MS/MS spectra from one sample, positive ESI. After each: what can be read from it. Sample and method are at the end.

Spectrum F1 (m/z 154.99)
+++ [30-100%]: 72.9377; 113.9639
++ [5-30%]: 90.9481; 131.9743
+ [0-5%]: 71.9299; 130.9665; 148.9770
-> Reads as inorganic or metal-containing ion. (p = 0.80). Retention 201 s.

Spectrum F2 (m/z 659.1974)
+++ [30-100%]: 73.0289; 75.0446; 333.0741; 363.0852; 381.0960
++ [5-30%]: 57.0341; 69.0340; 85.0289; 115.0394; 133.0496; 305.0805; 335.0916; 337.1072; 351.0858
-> Small ions: 133.0496 C5H9O4+, 115.0394 C5H7O3+, 85.0289 C4H5O2+, 75.0446 C3H7O2+, 73.0289 C3H5O2+, 69.0340 C4H5O+, 57.0341 C3H5O+. Retention 201 s.

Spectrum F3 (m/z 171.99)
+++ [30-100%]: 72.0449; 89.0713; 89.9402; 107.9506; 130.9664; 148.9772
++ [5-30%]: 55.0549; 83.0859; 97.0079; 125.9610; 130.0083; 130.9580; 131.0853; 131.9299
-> Reads as inorganic or metal-containing ion. (p = 0.80). Retention 202 s.

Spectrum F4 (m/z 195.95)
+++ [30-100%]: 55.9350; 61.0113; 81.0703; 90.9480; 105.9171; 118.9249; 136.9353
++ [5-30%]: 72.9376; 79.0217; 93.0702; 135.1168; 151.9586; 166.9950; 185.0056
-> Reads as iron adduct ion (FeC4H4N4S+). This scan alone may not settle the call. (p = 0.95). Retention 202 s.

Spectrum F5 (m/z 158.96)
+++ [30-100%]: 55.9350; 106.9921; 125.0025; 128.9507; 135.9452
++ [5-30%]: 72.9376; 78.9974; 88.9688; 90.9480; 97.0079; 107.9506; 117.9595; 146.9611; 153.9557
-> Reads as inorganic or metal-containing ion. (p = 0.80). Retention 202 s.

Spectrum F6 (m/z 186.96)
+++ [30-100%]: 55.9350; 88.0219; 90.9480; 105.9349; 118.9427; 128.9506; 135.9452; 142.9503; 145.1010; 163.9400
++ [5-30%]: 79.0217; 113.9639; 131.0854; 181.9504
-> Reads as inorganic or metal-containing ion. (p = 0.80). Retention 203 s.

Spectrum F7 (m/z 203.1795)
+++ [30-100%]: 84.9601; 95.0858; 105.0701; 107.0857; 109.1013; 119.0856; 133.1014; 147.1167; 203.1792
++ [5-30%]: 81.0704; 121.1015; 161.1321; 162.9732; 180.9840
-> Small ions: 147.1167 C11H15+, 133.1014 C10H13+, 119.0856 C9H11+, 109.1013 C8H13+, 107.0857 C8H11+, 105.0701 C8H9+, 95.0858 C7H11+, 81.0704 C6H9+. Retention 203 s.

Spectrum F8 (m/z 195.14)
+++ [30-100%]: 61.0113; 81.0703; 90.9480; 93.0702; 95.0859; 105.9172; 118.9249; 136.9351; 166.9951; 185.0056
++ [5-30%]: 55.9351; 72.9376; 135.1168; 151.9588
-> Small ions: 95.0859 C7H11+, 93.0702 C7H9+, 81.0703 C6H9+. Retention 203 s.

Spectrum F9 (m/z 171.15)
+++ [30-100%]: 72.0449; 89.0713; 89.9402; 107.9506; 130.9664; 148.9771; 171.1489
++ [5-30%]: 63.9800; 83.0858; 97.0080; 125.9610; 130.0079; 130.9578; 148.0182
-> Small ions: 89.0713 C3H9N2O+, 83.0858 C6H11+, 72.0449 C3H6NO+. Retention 204 s.

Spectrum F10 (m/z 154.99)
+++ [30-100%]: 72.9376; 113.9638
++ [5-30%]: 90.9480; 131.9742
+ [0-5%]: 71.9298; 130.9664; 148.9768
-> Reads as inorganic or metal-containing ion. (p = 0.80). Retention 204 s.

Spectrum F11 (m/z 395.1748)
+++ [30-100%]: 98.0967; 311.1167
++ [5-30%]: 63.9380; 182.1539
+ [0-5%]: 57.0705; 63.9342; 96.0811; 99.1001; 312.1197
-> Small ions: 98.0967 C6H12N+. Retention 204 s.

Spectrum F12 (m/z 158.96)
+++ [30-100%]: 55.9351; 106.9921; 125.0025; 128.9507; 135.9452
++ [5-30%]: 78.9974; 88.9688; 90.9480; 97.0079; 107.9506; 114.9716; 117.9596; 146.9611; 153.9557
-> Reads as inorganic or metal-containing ion. (p = 0.80). Retention 206 s.

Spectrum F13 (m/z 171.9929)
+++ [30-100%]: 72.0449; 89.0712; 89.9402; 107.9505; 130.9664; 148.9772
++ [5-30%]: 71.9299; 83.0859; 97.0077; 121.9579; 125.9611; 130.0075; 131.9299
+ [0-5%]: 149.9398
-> Reads as inorganic or metal-containing ion. (p = 0.80). Retention 206 s.

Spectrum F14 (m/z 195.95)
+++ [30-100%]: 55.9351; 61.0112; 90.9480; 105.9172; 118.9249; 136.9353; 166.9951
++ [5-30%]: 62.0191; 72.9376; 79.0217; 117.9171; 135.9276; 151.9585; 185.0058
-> Reads as inorganic or metal-containing ion. (p = 0.80). Retention 206 s.

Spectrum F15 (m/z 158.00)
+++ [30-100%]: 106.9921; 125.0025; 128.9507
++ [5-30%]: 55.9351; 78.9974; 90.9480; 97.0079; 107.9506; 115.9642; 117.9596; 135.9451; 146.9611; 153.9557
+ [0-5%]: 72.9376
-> Reads as inorganic or metal-containing ion. (p = 0.80). Retention 206 s.

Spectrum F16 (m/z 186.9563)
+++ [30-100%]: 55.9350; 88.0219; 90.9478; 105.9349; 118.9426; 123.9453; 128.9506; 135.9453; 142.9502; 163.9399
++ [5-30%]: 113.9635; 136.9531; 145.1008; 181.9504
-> Reads as inorganic or metal-containing ion. (p = 0.80). Retention 206 s.

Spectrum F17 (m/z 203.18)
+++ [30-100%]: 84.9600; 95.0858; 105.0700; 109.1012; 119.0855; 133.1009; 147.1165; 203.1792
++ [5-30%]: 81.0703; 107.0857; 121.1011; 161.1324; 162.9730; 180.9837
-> Small ions: 161.1324 C12H17+, 147.1165 C11H15+, 133.1009 C10H13+, 119.0855 C9H11+, 109.1012 C8H13+, 107.0857 C8H11+, 105.0700 C8H9+, 95.0858 C7H11+, 81.0703 C6H9+. Retention 207 s.

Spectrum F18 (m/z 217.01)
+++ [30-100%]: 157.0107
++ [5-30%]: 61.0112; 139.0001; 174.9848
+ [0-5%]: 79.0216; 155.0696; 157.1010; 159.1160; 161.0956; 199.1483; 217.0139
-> No confident match or formula. Retention 207 s.

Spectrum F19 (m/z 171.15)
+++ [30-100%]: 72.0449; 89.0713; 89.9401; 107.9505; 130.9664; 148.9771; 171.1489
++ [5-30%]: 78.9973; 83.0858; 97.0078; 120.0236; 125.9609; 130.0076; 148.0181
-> Small ions: 89.0713 C3H9N2O+, 83.0858 C6H11+, 72.0449 C3H6NO+. Retention 207 s.

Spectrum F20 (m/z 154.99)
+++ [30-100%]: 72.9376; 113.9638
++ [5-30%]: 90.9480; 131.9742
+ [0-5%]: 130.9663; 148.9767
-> Reads as inorganic or metal-containing ion. (p = 0.80). Retention 208 s.

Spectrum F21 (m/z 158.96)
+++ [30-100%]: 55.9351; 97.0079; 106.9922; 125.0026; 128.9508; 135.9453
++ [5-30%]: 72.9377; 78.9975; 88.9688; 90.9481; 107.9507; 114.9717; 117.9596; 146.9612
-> Reads as inorganic or metal-containing ion. (p = 0.80). Retention 209 s.

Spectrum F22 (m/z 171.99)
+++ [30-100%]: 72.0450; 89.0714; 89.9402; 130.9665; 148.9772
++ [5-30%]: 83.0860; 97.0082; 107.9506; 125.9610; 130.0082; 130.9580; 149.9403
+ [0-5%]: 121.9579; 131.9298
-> Reads as inorganic or metal-containing ion. (p = 0.80). Retention 209 s.

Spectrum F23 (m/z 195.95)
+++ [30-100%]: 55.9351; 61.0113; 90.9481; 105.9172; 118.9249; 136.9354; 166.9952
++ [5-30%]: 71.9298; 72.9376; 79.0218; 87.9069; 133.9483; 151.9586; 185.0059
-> Reads as inorganic or metal-containing ion. (p = 0.80). Retention 210 s.

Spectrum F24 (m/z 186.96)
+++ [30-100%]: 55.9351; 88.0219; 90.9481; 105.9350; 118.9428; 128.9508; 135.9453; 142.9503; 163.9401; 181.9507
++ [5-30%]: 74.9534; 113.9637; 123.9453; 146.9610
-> Reads as inorganic or metal-containing ion. (p = 0.80). Retention 210 s.

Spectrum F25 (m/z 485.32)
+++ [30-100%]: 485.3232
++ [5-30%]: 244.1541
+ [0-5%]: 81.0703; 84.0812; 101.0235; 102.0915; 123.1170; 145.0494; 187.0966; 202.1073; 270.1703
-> Small ions: 123.1170 C9H15+, 102.0915 C5H12NO+, 101.0235 C4H5O3+, 84.0812 C5H10N+, 81.0703 C6H9+. Retention 211 s.

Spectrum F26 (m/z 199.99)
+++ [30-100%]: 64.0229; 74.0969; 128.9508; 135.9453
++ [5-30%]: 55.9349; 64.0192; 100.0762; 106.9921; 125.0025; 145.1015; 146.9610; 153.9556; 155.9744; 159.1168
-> Reads as iron adduct ion (FeC4H13O3Cl+). (p = 0.94). Retention 211 s.

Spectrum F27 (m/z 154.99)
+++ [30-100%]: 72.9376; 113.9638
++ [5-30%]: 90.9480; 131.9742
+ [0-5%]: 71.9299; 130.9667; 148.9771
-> Reads as inorganic or metal-containing ion. (p = 0.80). Retention 211 s.

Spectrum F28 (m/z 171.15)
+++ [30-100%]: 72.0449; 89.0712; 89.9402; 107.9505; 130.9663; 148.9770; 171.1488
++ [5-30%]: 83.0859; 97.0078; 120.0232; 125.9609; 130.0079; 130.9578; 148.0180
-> Small ions: 89.0712 C3H9N2O+, 83.0859 C6H11+, 72.0449 C3H6NO+. Retention 213 s.

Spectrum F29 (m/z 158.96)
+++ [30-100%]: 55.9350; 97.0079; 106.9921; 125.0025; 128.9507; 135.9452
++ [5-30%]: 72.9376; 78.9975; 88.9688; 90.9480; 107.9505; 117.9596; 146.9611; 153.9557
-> Reads as inorganic or metal-containing ion. (p = 0.80). Retention 213 s.

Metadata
Sample origin: Euphorbiaceae
MS platform: Q-Exactive Plus
Preparation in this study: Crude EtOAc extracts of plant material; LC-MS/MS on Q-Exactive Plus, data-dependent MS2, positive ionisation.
Sample: material: plant crude extract; method: Q-Exactive Plus, ddMS2, positive mode; extract: ethyl acetate; setting: New Caledonia
Title: New Caledonian Euphorbiaceae part2
Repository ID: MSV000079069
